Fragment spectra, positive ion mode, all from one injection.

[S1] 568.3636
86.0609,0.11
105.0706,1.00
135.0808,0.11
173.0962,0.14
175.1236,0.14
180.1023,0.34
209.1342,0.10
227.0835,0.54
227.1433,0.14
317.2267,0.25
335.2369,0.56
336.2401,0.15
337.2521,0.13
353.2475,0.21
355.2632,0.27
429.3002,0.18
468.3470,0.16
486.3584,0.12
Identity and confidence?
Small ions: 105.0706 C8H9+, 86.0609 C4H8NO+. Elutes at 10.6 min.

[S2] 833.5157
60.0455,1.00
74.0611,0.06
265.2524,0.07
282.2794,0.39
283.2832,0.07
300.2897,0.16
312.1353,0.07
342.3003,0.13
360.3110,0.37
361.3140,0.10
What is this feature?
Small ions: 74.0611 C3H8NO+, 60.0455 C2H6NO+. Elutes at 10.6 min.

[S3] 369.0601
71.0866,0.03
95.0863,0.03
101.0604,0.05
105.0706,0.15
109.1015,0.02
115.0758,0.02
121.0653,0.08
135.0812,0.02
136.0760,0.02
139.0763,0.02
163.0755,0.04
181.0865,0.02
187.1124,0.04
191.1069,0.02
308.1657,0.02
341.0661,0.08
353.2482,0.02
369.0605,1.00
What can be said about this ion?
Precursor loses CO to 341.0661. Small ions: 135.0812 C9H11O+, 109.1015 C8H13+, 105.0706 C8H9+, 101.0604 C5H9O2+, 95.0863 C7H11+, 71.0866 C5H11+. Elutes at 10.6 min.

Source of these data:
Organism: Fusarium fujikuroi
Acquired on: Q Exactive
Material: culture extract
Treatment: unconditioned medium control
Medium: low-nitrogen ICI medium (6 mM NH4NO3)
Project: Fusarium
Repository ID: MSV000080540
